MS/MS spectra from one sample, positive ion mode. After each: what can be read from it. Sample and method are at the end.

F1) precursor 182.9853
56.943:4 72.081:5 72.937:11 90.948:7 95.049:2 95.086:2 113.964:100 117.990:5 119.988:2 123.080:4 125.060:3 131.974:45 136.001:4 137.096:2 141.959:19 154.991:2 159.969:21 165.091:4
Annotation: Reads as inorganic or metal-containing ion. Observed at 83 s.

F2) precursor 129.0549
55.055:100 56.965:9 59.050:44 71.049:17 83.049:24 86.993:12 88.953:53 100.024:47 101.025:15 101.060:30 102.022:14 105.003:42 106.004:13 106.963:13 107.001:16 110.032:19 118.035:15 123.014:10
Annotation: Ion C6H9O3+, likely [M+H]+ of C6H8O3; structure open. Observed at 78 s.

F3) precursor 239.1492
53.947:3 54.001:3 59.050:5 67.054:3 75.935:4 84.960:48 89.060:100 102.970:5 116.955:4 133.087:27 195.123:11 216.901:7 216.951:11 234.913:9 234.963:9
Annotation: Likely pentaethylene glycol, OCCOCCOCCOCCOCCO or a close isomer (C10H22O6, [M+H]+). Class: Organooxygen compounds. Observed at 78 s.
Candidates for C10H22O6 [M+H]+, with the chance of each: pentaethylene glycol, OCCOCCOCCOCCOCCO (0.43) | not listed (0.57)
Peak assignments: 59.050: C3H7O+ (C7H16O5 lost) | 89.060: C4H9O2+ (C6H14O4 lost) | 133.087: C6H13O3+ (C4H10O3 lost) | 195.123: C8H19O5+ (C2H4O lost)

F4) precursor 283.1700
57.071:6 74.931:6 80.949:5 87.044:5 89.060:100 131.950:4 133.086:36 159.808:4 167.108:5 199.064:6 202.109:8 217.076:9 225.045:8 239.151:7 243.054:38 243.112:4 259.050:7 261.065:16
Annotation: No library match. Formula: undetermined. Low-mass fragments fit 89.060 C4H9O2+, 87.044 C4H7O2+, 57.071 C4H9+. Observed at 81 s.

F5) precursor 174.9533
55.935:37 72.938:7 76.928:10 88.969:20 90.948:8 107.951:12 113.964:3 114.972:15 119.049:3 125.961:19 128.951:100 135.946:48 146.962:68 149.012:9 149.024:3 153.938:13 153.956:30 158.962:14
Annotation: Reads as inorganic or metal-containing ion. Observed at 80 s.

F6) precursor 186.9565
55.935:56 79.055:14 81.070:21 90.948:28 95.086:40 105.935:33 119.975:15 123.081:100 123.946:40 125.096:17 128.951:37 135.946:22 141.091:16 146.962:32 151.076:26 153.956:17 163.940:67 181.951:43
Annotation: Reads as inorganic or metal-containing ion. Observed at 78 s.

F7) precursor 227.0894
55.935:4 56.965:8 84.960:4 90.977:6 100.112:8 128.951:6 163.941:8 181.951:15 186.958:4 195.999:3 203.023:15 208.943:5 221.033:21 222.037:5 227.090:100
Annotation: The ion is C9H16NaO5+. This ion alone may not settle the call. Observed at 79 s.

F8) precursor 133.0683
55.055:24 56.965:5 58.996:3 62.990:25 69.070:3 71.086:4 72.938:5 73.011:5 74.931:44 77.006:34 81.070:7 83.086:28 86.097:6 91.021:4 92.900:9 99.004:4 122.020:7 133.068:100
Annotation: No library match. Formula: undetermined. Losses from the precursor: C4H8 to 77.006. Low-mass fragments fit 83.086 C6H11+, 71.086 C5H11+, 69.070 C5H9+, 55.055 C4H7+. Observed at 79 s.

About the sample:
Source given for the study: environmental samples
Acquired on: Q Exactive
Preparation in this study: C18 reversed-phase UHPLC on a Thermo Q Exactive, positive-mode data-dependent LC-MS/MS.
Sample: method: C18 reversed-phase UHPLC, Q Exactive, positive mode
Dataset: EMP 500 Metabolomics
Accession: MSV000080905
